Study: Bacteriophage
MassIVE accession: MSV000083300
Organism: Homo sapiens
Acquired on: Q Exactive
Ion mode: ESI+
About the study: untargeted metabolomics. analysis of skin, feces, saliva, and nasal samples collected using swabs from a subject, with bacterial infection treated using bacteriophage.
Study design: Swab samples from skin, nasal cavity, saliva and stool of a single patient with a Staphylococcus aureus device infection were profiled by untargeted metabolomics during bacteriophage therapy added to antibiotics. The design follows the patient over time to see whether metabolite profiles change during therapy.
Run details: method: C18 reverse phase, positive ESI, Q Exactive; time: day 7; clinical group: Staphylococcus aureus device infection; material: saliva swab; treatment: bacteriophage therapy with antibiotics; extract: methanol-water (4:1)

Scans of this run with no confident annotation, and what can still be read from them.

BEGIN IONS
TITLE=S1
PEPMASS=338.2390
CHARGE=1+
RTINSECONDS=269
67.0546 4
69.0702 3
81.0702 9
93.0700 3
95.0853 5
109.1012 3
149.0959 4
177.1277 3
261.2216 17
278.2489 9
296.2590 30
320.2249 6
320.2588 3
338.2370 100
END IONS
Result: Fragments with one fitting formula: 109.1012 C8H13+, 95.0853 C7H11+, 93.0700 C7H9+, 81.0702 C6H9+, 69.0702 C5H9+, 67.0546 C5H7+. Formula: undetermined. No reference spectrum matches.

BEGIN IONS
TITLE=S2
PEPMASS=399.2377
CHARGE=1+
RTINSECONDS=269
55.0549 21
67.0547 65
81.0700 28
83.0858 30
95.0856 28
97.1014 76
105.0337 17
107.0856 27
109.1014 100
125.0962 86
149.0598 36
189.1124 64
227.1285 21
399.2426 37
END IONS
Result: The ion is C21H35O7+. A better scan would help confirm this. Confidence 0.92.
Peak assignments: 55.0549 C4H7+; 67.0547 C5H7+; 81.0700 C6H9+; 83.0858 C6H11+; 95.0856 C7H11+; 97.1014 C7H13+; 105.0337 C7H5O+; 107.0856 C8H11+; 109.1014 C8H13+; 125.0962 C8H13O+; 149.0598 C9H9O2+; 189.1124 C9H17O4+; 227.1285 C12H19O4+; 399.2426 precursor

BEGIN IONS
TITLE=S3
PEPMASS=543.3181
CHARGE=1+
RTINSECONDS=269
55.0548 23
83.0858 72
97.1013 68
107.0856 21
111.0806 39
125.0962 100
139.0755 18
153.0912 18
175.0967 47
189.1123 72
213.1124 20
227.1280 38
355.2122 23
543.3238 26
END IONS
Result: Ion formula probably C28H47O10+. A better scan would help confirm this. Confidence 0.81.
Peak assignments: 55.0548 C4H7+; 83.0858 C6H11+; 97.1013 C7H13+; 107.0856 C8H11+; 111.0806 C7H11O+; 125.0962 C8H13O+; 139.0755 C8H11O2+; 153.0912 C9H13O2+; 175.0967 C8H15O4+; 189.1123 C9H17O4+; 213.1124 C11H17O4+; 227.1280 C12H19O4+; 355.2122 C19H31O6+

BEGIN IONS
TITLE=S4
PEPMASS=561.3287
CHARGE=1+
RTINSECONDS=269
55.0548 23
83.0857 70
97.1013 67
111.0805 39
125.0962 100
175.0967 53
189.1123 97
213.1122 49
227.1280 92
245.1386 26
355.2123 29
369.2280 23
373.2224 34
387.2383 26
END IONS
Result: Ion formula probably C28H49O11+.
Peak assignments: 55.0548 C4H7+; 83.0857 C6H11+; 97.1013 C7H13+; 111.0805 C7H11O+; 125.0962 C8H13O+; 175.0967 C8H15O4+; 189.1123 C9H17O4+; 213.1122 C11H17O4+; 227.1280 C12H19O4+; 245.1386 C12H21O5+; 355.2123 C19H31O6+; 369.2280 C20H33O6+; 373.2224 C19H33O7+; 387.2383 C20H35O7+

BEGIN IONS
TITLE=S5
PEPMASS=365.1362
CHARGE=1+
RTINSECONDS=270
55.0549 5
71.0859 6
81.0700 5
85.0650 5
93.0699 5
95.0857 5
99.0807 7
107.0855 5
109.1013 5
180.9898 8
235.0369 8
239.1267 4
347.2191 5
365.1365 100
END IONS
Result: Ion formula probably C20H22NaO5+. A better scan would help confirm this. Confidence 0.76.
Peak assignments: 55.0549 C4H7+; 71.0859 C5H11+; 81.0700 C6H9+; 85.0650 C5H9O+; 93.0699 C7H9+; 95.0857 C7H11+; 99.0807 C6H11O+; 107.0855 C8H11+; 109.1013 C8H13+; 235.0369 C13H8NaO3+; 365.1365 precursor

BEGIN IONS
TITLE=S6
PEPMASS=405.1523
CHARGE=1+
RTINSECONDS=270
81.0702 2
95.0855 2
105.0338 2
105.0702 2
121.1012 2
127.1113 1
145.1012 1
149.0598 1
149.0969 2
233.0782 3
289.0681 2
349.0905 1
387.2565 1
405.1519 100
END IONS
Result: Ion formula probably C19H26NaO8+. Confidence 0.70.
Peak assignments: 81.0702 C6H9+; 95.0855 C7H11+; 105.0338 C7H5O+; 105.0702 C8H9+; 121.1012 C9H13+; 127.1113 C8H15O+; 145.1012 C11H13+; 149.0598 C9H9O2+; 149.0969 C10H13O+; 233.0782 C11H14NaO4+; 289.0681 C13H14NaO6+; 349.0905 C15H18NaO8+; 405.1519 precursor

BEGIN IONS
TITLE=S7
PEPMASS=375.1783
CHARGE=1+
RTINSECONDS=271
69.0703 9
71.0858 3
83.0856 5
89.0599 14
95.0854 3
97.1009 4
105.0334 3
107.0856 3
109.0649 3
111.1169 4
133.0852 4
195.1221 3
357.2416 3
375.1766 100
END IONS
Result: Fragments with one fitting formula: 111.1169 C8H15+, 109.0649 C7H9O+, 107.0856 C8H11+, 97.1009 C7H13+, 95.0854 C7H11+, 89.0599 C4H9O2+, 83.0856 C6H11+, 71.0858 C5H11+, 69.0703 C5H9+. Commonly read as 89.0599 (polyethylene glycol unit), though other structures fit. Formula: undetermined. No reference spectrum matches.

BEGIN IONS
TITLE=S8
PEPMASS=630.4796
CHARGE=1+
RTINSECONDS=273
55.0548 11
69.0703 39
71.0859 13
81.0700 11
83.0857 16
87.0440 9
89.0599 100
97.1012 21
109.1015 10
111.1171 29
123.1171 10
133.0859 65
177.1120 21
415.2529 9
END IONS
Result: Tentatively CCCCCCCCCCCOCCOCCOCCOCCOCCOCCOCCOCCOCCOCCO or a related isomer (C31H64O11, [M+NH4]+). Confidence 0.52.
Possible structures for C31H64O11 [M+NH4]+ (probability): CCCCCCCCCCCC(O)COCCOCCOCCOCCOCCOCCOCCOCCOCCO (in silico): 0.07; CCCCCCCCCCCOCCOCCOCCOCCOCCOCCOCCOCCOCCOCCO: 0.03; not listed: 0.90
Peak assignments: 55.0548 C4H7+; 69.0703 C5H9+; 71.0859 C5H11+; 81.0700 C6H9+; 83.0857 C6H11+; 87.0440 C4H7O2+; 89.0599 C4H9O2+; 97.1012 C7H13+; 109.1015 C8H13+; 111.1171 C8H15+; 123.1171 C9H15+; 133.0859 C6H13O3+; 177.1120 C8H17O4+; 415.2529 C18H39O10+

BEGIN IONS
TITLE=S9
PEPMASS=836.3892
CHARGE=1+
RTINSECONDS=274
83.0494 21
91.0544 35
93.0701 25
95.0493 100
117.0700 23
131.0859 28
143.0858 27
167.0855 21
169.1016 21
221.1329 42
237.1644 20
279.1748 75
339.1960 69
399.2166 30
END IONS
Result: Fragments with one fitting formula: 169.1016 C13H13+, 143.0858 C11H11+, 131.0859 C10H11+, 117.0700 C9H9+, 95.0493 C6H7O+, 93.0701 C7H9+, 91.0544 C7H7+, 83.0494 C5H7O+. Commonly read as 91.0544 (benzyl or tropylium), though other structures fit. Formula: undetermined. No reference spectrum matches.

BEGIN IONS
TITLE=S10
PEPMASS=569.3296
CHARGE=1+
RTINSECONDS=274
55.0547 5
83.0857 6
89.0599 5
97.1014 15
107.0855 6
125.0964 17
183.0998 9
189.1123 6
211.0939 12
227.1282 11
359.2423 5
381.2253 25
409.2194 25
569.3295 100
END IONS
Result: Ion formula probably C28H50NaO10+.
Peak assignments: 55.0547 C4H7+; 83.0857 C6H11+; 89.0599 C4H9O2+; 97.1014 C7H13+; 107.0855 C8H11+; 125.0964 C8H13O+; 183.0998 C8H16NaO3+; 189.1123 C9H17O4+; 211.0939 C9H16NaO4+; 227.1282 C12H19O4+; 359.2423 C19H35O6+; 381.2253 C19H34NaO6+; 409.2194 C20H34NaO7+; 569.3295 precursor

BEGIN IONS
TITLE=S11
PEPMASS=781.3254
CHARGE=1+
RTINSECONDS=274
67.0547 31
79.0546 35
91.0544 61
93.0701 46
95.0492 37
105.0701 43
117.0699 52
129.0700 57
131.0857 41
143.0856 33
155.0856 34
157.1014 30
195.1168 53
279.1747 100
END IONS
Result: Likely formula C36H54O17 ([M+Na]+, ion C36H54NaO17+). Another ion of the same compound would help confirm this. Confidence 0.79.
Peak assignments: 67.0547 C5H7+; 79.0546 C6H7+; 91.0544 C7H7+; 93.0701 C7H9+; 95.0492 C6H7O+; 105.0701 C8H9+; 117.0699 C9H9+; 129.0700 C10H9+; 131.0857 C10H11+; 143.0856 C11H11+; 155.0856 C12H11+; 157.1014 C12H13+; 195.1168 C15H15+; 279.1747 C20H23O+

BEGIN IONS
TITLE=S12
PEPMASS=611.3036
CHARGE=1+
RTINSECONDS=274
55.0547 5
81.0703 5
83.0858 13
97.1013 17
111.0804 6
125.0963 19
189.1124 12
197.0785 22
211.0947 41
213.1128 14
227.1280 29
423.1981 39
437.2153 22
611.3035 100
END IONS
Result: Ion formula probably C29H48NaO12+.
Peak assignments: 55.0547 C4H7+; 81.0703 C6H9+; 83.0858 C6H11+; 97.1013 C7H13+; 111.0804 C7H11O+; 125.0963 C8H13O+; 189.1124 C9H17O4+; 197.0785 C8H14NaO4+; 211.0947 C9H16NaO4+; 213.1128 C11H17O4+; 227.1280 C12H19O4+; 423.1981 C20H32NaO8+; 437.2153 C21H34NaO8+; 611.3035 precursor

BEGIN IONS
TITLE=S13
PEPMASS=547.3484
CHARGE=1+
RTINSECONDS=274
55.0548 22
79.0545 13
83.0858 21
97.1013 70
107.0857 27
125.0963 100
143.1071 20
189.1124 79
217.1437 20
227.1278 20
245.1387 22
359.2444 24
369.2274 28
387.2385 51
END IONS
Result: Likely formula C28H50O10 ([M+H]+, ion C28H51O10+). Confidence 0.83.
Peak assignments: 55.0548 C4H7+; 79.0545 C6H7+; 83.0858 C6H11+; 97.1013 C7H13+; 107.0857 C8H11+; 125.0963 C8H13O+; 143.1071 C8H15O2+; 189.1124 C9H17O4+; 217.1437 C11H21O4+; 227.1278 C12H19O4+; 245.1387 C12H21O5+; 359.2444 C19H35O6+; 369.2274 C20H33O6+; 387.2385 C20H35O7+

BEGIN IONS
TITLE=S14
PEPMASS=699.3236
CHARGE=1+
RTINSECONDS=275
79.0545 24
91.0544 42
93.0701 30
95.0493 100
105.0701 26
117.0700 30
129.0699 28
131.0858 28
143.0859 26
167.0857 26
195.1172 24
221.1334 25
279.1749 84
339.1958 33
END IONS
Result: Ion formula probably C34H51O15+. Confidence 0.78.
Peak assignments: 79.0545 C6H7+; 91.0544 C7H7+; 93.0701 C7H9+; 95.0493 C6H7O+; 105.0701 C8H9+; 117.0700 C9H9+; 129.0699 C10H9+; 131.0858 C10H11+; 143.0859 C11H11+; 167.0857 C13H11+; 195.1172 C15H15+; 221.1334 C17H17+; 279.1749 C20H23O+; 339.1958 C22H27O3+

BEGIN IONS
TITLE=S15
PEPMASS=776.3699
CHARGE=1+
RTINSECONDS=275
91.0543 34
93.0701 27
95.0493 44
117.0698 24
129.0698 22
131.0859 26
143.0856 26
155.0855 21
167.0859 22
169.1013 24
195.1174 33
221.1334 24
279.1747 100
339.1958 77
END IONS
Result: Ion formula probably C36H58NO17+. Confidence 0.88.
Peak assignments: 91.0543 C7H7+; 93.0701 C7H9+; 95.0493 C6H7O+; 117.0698 C9H9+; 129.0698 C10H9+; 131.0859 C10H11+; 143.0856 C11H11+; 155.0855 C12H11+; 167.0859 C13H11+; 169.1013 C13H13+; 195.1174 C15H15+; 221.1334 C17H17+; 279.1747 C20H23O+; 339.1958 C22H27O3+

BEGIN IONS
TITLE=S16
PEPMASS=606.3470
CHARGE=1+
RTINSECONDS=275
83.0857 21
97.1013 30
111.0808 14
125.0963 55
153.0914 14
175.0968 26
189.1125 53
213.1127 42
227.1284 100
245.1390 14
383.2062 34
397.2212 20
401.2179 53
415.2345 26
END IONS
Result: Ion formula probably C29H52NO12+.
Peak assignments: 83.0857 C6H11+; 97.1013 C7H13+; 111.0808 C7H11O+; 125.0963 C8H13O+; 153.0914 C9H13O2+; 175.0968 C8H15O4+; 189.1125 C9H17O4+; 213.1127 C11H17O4+; 227.1284 C12H19O4+; 245.1390 C12H21O5+; 383.2062 C20H31O7+; 397.2212 C21H33O7+; 401.2179 C20H33O8+; 415.2345 C21H35O8+

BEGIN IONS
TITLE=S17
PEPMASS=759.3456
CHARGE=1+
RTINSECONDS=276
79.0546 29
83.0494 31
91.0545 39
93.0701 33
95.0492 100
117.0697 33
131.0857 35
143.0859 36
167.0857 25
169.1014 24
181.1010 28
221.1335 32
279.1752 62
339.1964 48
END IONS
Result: Fragments with one fitting formula: 169.1014 C13H13+, 143.0859 C11H11+, 131.0857 C10H11+, 117.0697 C9H9+, 95.0492 C6H7O+, 93.0701 C7H9+, 91.0545 C7H7+, 83.0494 C5H7O+, 79.0546 C6H7+. Commonly read as 91.0545 (benzyl or tropylium), though other structures fit. Tentative formulas, best first: C36H55O17+, score 0.38. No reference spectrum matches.

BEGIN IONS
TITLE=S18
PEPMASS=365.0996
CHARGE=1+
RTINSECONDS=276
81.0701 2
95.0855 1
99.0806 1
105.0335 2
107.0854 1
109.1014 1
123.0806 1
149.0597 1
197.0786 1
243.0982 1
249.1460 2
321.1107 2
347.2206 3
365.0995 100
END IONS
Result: Ion formula probably C19H18NaO6+. Confidence 0.75.
Peak assignments: 81.0701 C6H9+; 95.0855 C7H11+; 99.0806 C6H11O+; 105.0335 C7H5O+; 107.0854 C8H11+; 109.1014 C8H13+; 123.0806 C8H11O+; 149.0597 C9H9O2+; 321.1107 C18H18NaO4+; 365.0995 precursor

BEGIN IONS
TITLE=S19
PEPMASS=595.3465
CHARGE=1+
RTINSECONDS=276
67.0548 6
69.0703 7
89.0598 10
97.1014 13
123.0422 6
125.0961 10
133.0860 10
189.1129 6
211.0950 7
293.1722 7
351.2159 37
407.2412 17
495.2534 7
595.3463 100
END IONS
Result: Ion formula probably C32H51O10+. A better scan would help confirm this. Confidence 0.64.
Peak assignments: 67.0548 C5H7+; 69.0703 C5H9+; 89.0598 C4H9O2+; 97.1014 C7H13+; 125.0961 C8H13O+; 133.0860 C6H13O3+; 189.1129 C9H17O4+; 351.2159 C20H31O5+; 595.3463 precursor

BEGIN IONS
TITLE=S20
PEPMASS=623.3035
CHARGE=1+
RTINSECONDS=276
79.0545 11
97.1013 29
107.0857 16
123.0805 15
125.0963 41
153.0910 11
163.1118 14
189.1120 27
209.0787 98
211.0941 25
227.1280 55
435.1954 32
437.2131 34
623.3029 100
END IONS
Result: Ion formula probably C30H48NaO12+. Confidence 0.58.
Peak assignments: 79.0545 C6H7+; 97.1013 C7H13+; 107.0857 C8H11+; 123.0805 C8H11O+; 125.0963 C8H13O+; 153.0910 C9H13O2+; 163.1118 C11H15O+; 189.1120 C9H17O4+; 209.0787 C9H14NaO4+; 211.0941 C9H16NaO4+; 227.1280 C12H19O4+; 437.2131 C21H34NaO8+; 623.3029 precursor

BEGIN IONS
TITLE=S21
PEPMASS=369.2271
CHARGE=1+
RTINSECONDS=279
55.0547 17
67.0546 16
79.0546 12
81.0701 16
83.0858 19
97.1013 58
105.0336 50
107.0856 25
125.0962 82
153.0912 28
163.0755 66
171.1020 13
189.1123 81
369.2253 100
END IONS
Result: Tentative formulas, best first: C20H33O6+, score 0.86. Assuming C20H33O6+: peaks explained: 189.1123 C9H17O4+, 171.1020 C9H15O3+, 163.0755 C10H11O2+, 153.0912 C9H13O2+, 125.0962 C8H13O+, 107.0856 C8H11+, 105.0336 C7H5O+, 97.1013 C7H13+, 83.0858 C6H11+, 81.0701 C6H9+, 79.0546 C6H7+, 67.0546 C5H7+, 55.0547 C4H7+. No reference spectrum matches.

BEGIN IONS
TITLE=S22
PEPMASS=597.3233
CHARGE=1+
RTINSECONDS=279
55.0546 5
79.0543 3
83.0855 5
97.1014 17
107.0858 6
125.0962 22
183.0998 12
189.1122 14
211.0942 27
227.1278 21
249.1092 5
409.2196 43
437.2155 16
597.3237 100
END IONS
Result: Ion formula probably C29H50NaO11+.
Peak assignments: 55.0546 C4H7+; 79.0543 C6H7+; 83.0855 C6H11+; 97.1014 C7H13+; 107.0858 C8H11+; 125.0962 C8H13O+; 183.0998 C8H16NaO3+; 189.1122 C9H17O4+; 211.0942 C9H16NaO4+; 227.1278 C12H19O4+; 249.1092 C12H18NaO4+; 409.2196 C20H34NaO7+; 437.2155 C21H34NaO8+; 597.3237 precursor

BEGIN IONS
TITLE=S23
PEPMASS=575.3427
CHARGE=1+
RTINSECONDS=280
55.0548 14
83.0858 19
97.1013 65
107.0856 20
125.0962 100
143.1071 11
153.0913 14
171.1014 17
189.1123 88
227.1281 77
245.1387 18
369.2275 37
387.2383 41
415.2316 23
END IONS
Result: Ion formula probably C29H51O11+.
Peak assignments: 55.0548 C4H7+; 83.0858 C6H11+; 97.1013 C7H13+; 107.0856 C8H11+; 125.0962 C8H13O+; 143.1071 C8H15O2+; 153.0913 C9H13O2+; 171.1014 C9H15O3+; 189.1123 C9H17O4+; 227.1281 C12H19O4+; 245.1387 C12H21O5+; 369.2275 C20H33O6+; 387.2383 C20H35O7+; 415.2316 C21H35O8+

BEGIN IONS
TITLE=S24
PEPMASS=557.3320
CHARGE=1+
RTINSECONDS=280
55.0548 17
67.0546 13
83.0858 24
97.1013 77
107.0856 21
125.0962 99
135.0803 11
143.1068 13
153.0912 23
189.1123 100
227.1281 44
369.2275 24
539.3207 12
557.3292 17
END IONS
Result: Ion formula probably C29H49O10+. A better scan would help confirm this. Confidence 0.89.
Peak assignments: 55.0548 C4H7+; 67.0546 C5H7+; 83.0858 C6H11+; 97.1013 C7H13+; 107.0856 C8H11+; 125.0962 C8H13O+; 135.0803 C9H11O+; 143.1068 C8H15O2+; 153.0912 C9H13O2+; 189.1123 C9H17O4+; 227.1281 C12H19O4+; 369.2275 C20H33O6+; 539.3207 C29H47O9+; 557.3292 precursor

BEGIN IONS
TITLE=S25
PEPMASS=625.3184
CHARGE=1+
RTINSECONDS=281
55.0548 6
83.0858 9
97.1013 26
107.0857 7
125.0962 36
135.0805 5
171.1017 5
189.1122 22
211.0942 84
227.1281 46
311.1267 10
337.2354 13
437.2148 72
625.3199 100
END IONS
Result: Ion formula probably C30H50NaO12+.
Peak assignments: 55.0548 C4H7+; 83.0858 C6H11+; 97.1013 C7H13+; 107.0857 C8H11+; 125.0962 C8H13O+; 135.0805 C9H11O+; 171.1017 C9H15O3+; 189.1122 C9H17O4+; 211.0942 C9H16NaO4+; 227.1281 C12H19O4+; 337.2354 C18H34NaO4+; 437.2148 C21H34NaO8+; 625.3199 precursor

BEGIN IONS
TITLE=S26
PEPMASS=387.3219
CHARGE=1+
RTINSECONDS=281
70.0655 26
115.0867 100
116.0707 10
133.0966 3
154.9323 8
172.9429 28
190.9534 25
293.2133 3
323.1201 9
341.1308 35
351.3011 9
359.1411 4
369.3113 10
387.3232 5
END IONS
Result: Tentatively 3-hydroxyhexadecanoyl ornithine, CCCCCCCCCCCCCC(O)CC(=O)NC(CCCN)C(=O)O or a related isomer (C21H42N2O4, [M+H]+). Class: Carboxylic acids and derivatives. Confidence 0.68.
Possible structures for C21H42N2O4 [M+H]+ (probability): 3-hydroxyhexadecanoyl ornithine, CCCCCCCCCCCCCC(O)CC(=O)NC(CCCN)C(=O)O: 0.19; not listed: 0.81
Peak assignments: 70.0655 C4H8N+; 115.0867 C5H11N2O+; 116.0707 C5H10NO2+; 351.3011 C21H39N2O2+; 369.3113 C21H41N2O3+; 387.3232 precursor

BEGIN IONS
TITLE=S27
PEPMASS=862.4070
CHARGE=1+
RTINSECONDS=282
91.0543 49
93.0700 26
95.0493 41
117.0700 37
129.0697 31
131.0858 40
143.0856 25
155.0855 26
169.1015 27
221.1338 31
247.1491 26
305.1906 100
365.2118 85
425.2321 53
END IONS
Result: Fragments with one fitting formula: 169.1015 C13H13+, 155.0855 C12H11+, 143.0856 C11H11+, 131.0858 C10H11+, 129.0697 C10H9+, 117.0700 C9H9+, 95.0493 C6H7O+, 93.0700 C7H9+, 91.0543 C7H7+. Commonly read as 91.0543 (benzyl or tropylium), though other structures fit. Formula: undetermined. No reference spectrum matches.

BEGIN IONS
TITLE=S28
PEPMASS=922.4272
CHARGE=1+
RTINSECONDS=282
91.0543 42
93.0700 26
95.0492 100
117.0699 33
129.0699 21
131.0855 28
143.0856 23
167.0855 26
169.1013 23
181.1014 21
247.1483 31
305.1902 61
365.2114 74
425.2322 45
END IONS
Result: Fragments with one fitting formula: 169.1013 C13H13+, 143.0856 C11H11+, 131.0855 C10H11+, 129.0699 C10H9+, 117.0699 C9H9+, 95.0492 C6H7O+, 93.0700 C7H9+, 91.0543 C7H7+. Commonly read as 91.0543 (benzyl or tropylium), though other structures fit. Formula: undetermined. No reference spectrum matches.

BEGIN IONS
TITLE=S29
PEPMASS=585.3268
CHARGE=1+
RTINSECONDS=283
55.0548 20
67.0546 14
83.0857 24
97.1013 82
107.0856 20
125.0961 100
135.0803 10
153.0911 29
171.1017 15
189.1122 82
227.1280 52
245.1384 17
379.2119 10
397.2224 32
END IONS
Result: Ion formula probably C30H49O11+.
Peak assignments: 55.0548 C4H7+; 67.0546 C5H7+; 83.0857 C6H11+; 97.1013 C7H13+; 107.0856 C8H11+; 125.0961 C8H13O+; 135.0803 C9H11O+; 153.0911 C9H13O2+; 171.1017 C9H15O3+; 189.1122 C9H17O4+; 227.1280 C12H19O4+; 245.1384 C12H21O5+; 379.2119 C21H31O6+; 397.2224 C21H33O7+
